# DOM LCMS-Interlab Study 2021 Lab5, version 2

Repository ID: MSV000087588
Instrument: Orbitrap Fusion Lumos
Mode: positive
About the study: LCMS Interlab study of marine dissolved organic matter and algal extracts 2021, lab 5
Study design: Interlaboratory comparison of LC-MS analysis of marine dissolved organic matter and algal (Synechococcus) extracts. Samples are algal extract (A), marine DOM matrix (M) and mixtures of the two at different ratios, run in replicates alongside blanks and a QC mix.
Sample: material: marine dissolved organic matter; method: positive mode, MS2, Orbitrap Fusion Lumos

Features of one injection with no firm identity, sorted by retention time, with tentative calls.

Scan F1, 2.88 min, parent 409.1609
409.161 100 C19H25N2O8+ (precursor)
391.149 32 C19H23N2O7+ (loss of H2O)
377.134 12 C18H21N2O7+ (loss of CH4O)
391.112 10
363.155 10 C18H23N2O6+ (loss of CH2O2)
161.092 8 C6H13N2O3+
373.138 8 C19H21N2O6+ (loss of 2 H2O)
349.139 8 C17H21N2O6+ (loss of C2H4O2)
359.123 7 C18H19N2O6+ (loss of CH6O2)
120.081 6 C8H10N+
221.128 6 C12H17N2O2+
391.188 6
331.129 5 C17H19N2O5+ (loss of C2H6O3)
392.134 5 C19H22NO8+ (loss of NH3)
335.124 5 C16H19N2O6+ (loss of C3H6O2)
363.119 5 C17H19N2O7+ (loss of C2H6O)
346.128 5 C18H20NO6+ (loss of CH5NO2)
345.148 4
-> Ion C19H25N2O8+, likely [M+H]+ of C19H24N2O8; structure open. A better scan would help confirm this. (p = 0.78)

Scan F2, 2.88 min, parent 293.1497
120.081 100 C8H10N+
166.086 48 C9H12NO2+
136.062 37
84.044 23 C4H6NO+
162.041 18
277.118 13 C14H17N2O4+ (loss of CH4)
278.102 12
134.096 10 C9H12N+
186.091 10 C12H12NO+
263.103 10 C13H15N2O4+ (loss of C2H6)
136.075 9 C8H10NO+
277.155 9
232.097 9 C13H14NO3+ (loss of C2H7NO)
235.108 9 C12H15N2O3+ (loss of C3H6O)
263.139 8 C14H19N2O3+ (loss of CH2O)
130.050 8 C5H8NO3+
245.128 8 C14H17N2O2+ (loss of CH4O2)
163.086 8 C9H11N2O+
-> Ion formula probably C15H21N2O4+. (p = 0.52)

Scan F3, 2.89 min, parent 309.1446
309.144 100 C15H21N2O5+ (precursor)
291.097 34
291.134 25 C15H19N2O4+ (loss of H2O)
292.081 24
277.118 12 C14H17N2O4+ (loss of CH4O)
292.117 10 C15H18NO5+ (loss of NH3)
228.065 10 C13H10NO3+ (loss of C2H11NO2)
265.154 8 C14H21N2O3+ (loss of CO2)
273.086 8
263.139 8 C14H19N2O3+ (loss of CH2O2)
249.123 7 C13H17N2O3+ (loss of C2H4O2)
247.144 7 C14H19N2O2+ (loss of CH2O3)
264.123 7 C14H18NO4+ (loss of CH3NO)
245.092 7 C13H13N2O3+ (loss of C2H8O2)
273.123 7 C15H17N2O3+ (loss of 2 H2O)
274.071 6
263.104 6
124.075 5 C7H10NO+
-> Ion formula probably C15H21N2O5+. (p = 0.67)

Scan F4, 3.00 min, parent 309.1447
309.144 100 C15H21N2O5+ (precursor)
291.134 38 C15H19N2O4+ (loss of H2O)
291.098 22
277.118 13 C14H17N2O4+ (loss of CH4O)
249.123 11 C13H17N2O3+ (loss of C2H4O2)
180.102 10 C10H14NO2+
292.118 8 C15H18NO5+ (loss of NH3)
263.139 7 C14H19N2O3+ (loss of CH2O2)
218.081 7 C12H12NO3+ (loss of C3H9NO2)
175.075 7 C11H11O2+
246.076 7 C13H12NO4+ (loss of C2H9NO)
162.091 6 C10H12NO+
175.086 6 C10H11N2O+
273.123 6 C15H17N2O3+ (loss of 2 H2O)
124.075 5 C7H10NO+
264.123 5 C14H18NO4+ (loss of CH3NO)
264.086 5 C13H14NO5+ (loss of C2H7N)
292.081 5
-> Ion formula probably C15H21N2O5+. (p = 0.89)

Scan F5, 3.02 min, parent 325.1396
325.140 100 C15H21N2O6+ (precursor)
307.130 35
179.118 35 C10H15N2O+
263.176 30
307.166 22
293.114 20 C14H17N2O5+ (loss of CH4O)
289.155 18
279.135 15
265.119 13
308.113 12
262.108 12 C14H16NO4+ (loss of CH5NO2)
261.124 11 C14H17N2O3+ (loss of CH2O2 + H2O)
86.096 8 C5H12N+
124.076 8 C7H10NO+
280.118 8 C14H18NO5+ (loss of CH3NO)
247.108 8 C13H15N2O3+ (loss of C2H6O3)
290.103 7 C15H16NO5+ (loss of H2O + NH3)
136.076 7 C8H10NO+
-> Ion formula C15H21N2O6+; adduct and structure open. A better scan would help confirm this. (p = 0.93)

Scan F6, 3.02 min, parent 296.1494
296.148 100 C15H22NO5+ (precursor)
250.144 49 C14H20NO3+ (loss of CH2O2)
162.102 41
165.091 35 C10H13O2+
149.096 32 C10H13O+
208.133 24 C12H18NO2+ (loss of C3H4O3)
238.107 22 C12H16NO4+ (loss of C3H6O)
192.102 18 C11H14NO2+
74.023 18 C2H4NO2+
191.106 16 C12H15O2+
132.081 11 C9H10N+
105.070 11 C8H9+
178.086 9 C10H12NO2+
254.138 8 C13H20NO4+ (loss of C2H2O)
133.065 8 C9H9O+
223.133 7 C13H19O3+ (loss of C2H3NO2)
160.076 7 C10H10NO+
190.122 7 C12H16NO+
-> Ion C15H22NO5+, likely [M+H]+ of C15H21NO5; structure open. (p = 0.87)

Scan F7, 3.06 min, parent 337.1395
337.139 100 C16H21N2O6+ (precursor)
319.129 27 C16H19N2O5+ (loss of H2O)
305.113 20 C15H17N2O5+ (loss of CH4O)
277.118 13 C14H17N2O4+ (loss of C2H4O2)
291.134 10 C15H19N2O4+ (loss of CH2O2)
231.101 7 C14H15O3+
319.166 7
320.112 7 C16H18NO6+ (loss of NH3)
305.150 7
217.086 6 C13H13O3+
203.106 6 C13H15O2+
164.070 6 C9H10NO2+
232.096 5 C13H14NO3+
259.108 5 C14H15N2O3+ (loss of C2H6O3)
273.112 5
292.117 5 C15H18NO5+ (loss of CH3NO)
263.103 5 C13H15N2O4+ (loss of C3H6O2)
245.080 5 C14H13O4+ (loss of C2H8N2O2)
-> Ion formula C16H21N2O6+; adduct and structure open. A better scan would help confirm this. (p = 0.94)

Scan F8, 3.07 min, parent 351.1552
321.144 100 C16H21N2O5+ (loss of CH2O)
335.161 63
335.124 63 C16H19N2O6+ (loss of CH4)
289.119 34 C15H17N2O4+ (loss of C2H6O2)
321.109 33 C15H17N2O6+ (loss of C2H6)
303.134 33 C16H19N2O4+ (loss of CH4O2)
307.130 24
293.114 24
336.108 22
232.097 17 C13H14NO3+
303.098 17 C15H15N2O5+ (loss of C2H8O)
164.070 16 C9H10NO2+
201.091 15 C13H13O2+
308.113 15 C15H18NO6+ (loss of C2H5N)
317.114 15
275.103 15
290.102 14 C15H16NO5+ (loss of C2H7NO)
279.134 13 C14H19N2O4+ (loss of C3H4O2)
-> Ion formula C17H23N2O6+; adduct and structure open. A better scan would help confirm this. (p = 0.97)

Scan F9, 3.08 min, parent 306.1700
306.169 100 C17H24NO4+ (precursor)
274.107 14
274.143 8 C16H20NO3+ (loss of CH4O)
288.159 8 C17H22NO3+ (loss of H2O)
288.122 7
262.179 5 C16H24NO2+ (loss of CO2)
152.070 5 C8H10NO2+
260.164 4 C16H22NO2+ (loss of CH2O2)
246.112 4 C14H16NO3+ (loss of C3H8O)
96.080 3 C6H10N+
260.128 3 C15H18NO3+ (loss of C2H6O)
260.091 3
228.138 3 C15H18NO+ (loss of C2H6O3)
256.132 2 C16H18NO2+ (loss of CH6O2)
278.137 2 C15H20NO4+ (loss of C2H4)
200.106 2 C13H14NO+
232.096 2 C13H14NO3+ (loss of C4H10O)
218.117 2 C13H16NO2+ (loss of C4H8O2)
-> Ion formula C17H24NO4+; adduct and structure open. (p = 0.97).
Ranked candidates for C17H23NO4 [M+H]+: 15% COC1CC=C2CCN3CCCC4(O)COC(=O)C=C4C23C1; 6% COC1CC=C2CCN3CCCC4(CO)OC(=O)C=C4C23C1; 6% CC1=CC(C2CCC3C4C(CCCN23)OC(=O)C4C)OC1=O; 73% something else

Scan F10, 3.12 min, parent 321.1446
305.149 100
273.122 67 C15H17N2O3+ (loss of CH4O2)
305.112 51 C15H17N2O5+ (loss of CH4)
291.133 47 C15H19N2O4+ (loss of CH2O)
249.123 40 C13H17N2O3+ (loss of C3H4O2)
263.139 32 C14H19N2O3+ (loss of C2H2O2)
291.097 26 C14H15N2O5+ (loss of C2H6)
306.132 25
217.085 25 C13H13O3+
263.102 23 C13H15N2O4+ (loss of C3H6O)
245.128 22 C14H17N2O2+ (loss of C2H4O3)
237.123 21 C12H17N2O3+ (loss of C4H4O2)
277.118 21 C14H17N2O4+ (loss of C2H4O)
238.130 20 C12H18N2O3+•
205.096 19 C11H13N2O2+
173.096 17 C12H13O+
217.097 16 C12H13N2O2+
147.080 15 C10H11O+
-> Ion formula probably C16H21N2O5+. (p = 0.89)

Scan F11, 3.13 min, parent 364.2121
364.212 100 C20H30NO5+ (precursor)
332.185 23 C19H26NO4+ (loss of CH4O)
124.112 3 C8H14N+
314.175 2 C19H24NO3+ (loss of CH6O2)
346.130 1
277.118 1
346.202 1
347.123 1
346.166 1
346.144 1
70.065 1
304.118 1
-> Ion C20H30NO5+, likely [M+H]+ of C20H29NO5; structure open. (p = 0.83)

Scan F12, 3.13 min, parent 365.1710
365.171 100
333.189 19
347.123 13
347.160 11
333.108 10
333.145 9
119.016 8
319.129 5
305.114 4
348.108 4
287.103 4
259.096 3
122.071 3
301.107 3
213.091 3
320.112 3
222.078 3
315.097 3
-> Probably not a sample metabolite as such: calcium adduct ion, CaC12H29N4O6+. (p = 0.65)

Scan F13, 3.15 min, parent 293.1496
72.080 100 C4H10N+
196.096 84 C10H14NO3+ (loss of C5H7NO)
277.118 64 C14H17N2O4+ (loss of CH4)
136.075 57 C8H10NO+
263.102 57 C13H15N2O4+ (loss of C2H6)
179.069 53 C10H11O3+
235.107 45 C12H15N2O3+ (loss of C3H6O)
263.138 43 C14H19N2O3+ (loss of CH2O)
278.101 34
277.154 34
249.123 27 C13H17N2O3+ (loss of C2H4O)
189.090 26 C12H13O2+
138.091 25 C8H12NO+
137.059 25 C8H9O2+
147.080 23 C10H11O+
231.100 22 C14H15O3+ (loss of CH6N2O)
124.075 22 C7H10NO+
175.074 21 C11H11O2+
-> Ion formula probably C15H21N2O4+. May be an in-source fragment. (p = 0.89)

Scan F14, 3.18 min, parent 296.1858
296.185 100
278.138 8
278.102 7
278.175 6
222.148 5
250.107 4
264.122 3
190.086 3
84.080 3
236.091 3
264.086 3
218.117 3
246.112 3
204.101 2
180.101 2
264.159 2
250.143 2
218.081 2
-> Neutral losses: H2O to 278.175, CH4O to 264.159, C2H6O to 250.143. Low-mass fragments fit 84.080 C5H10N+. Commonly read as 84.080 (lysine or pipecolate immonium), though other structures fit.

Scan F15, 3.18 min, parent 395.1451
395.145 100 C18H23N2O8+ (precursor)
377.134 45 C18H21N2O7+ (loss of H2O)
363.118 19 C17H19N2O7+ (loss of CH4O)
377.170 19
349.139 13 C17H21N2O6+ (loss of CH2O2)
335.124 12 C16H19N2O6+ (loss of C2H4O2)
317.113 11 C16H17N2O5+ (loss of C2H6O3)
363.155 11
359.122 10 C18H19N2O6+ (loss of 2 H2O)
378.119 9
345.108 9 C17H17N2O6+ (loss of CH6O2)
243.101 8 C15H15O3+
271.096 7 C16H15O4+
313.107 7
332.113 6
285.112 6 C17H17O4+
229.086 5 C14H13O3+
345.145 5
-> Ion C18H23N2O8+, likely [M+H]+ of C18H22N2O8; structure open. (p = 0.84)
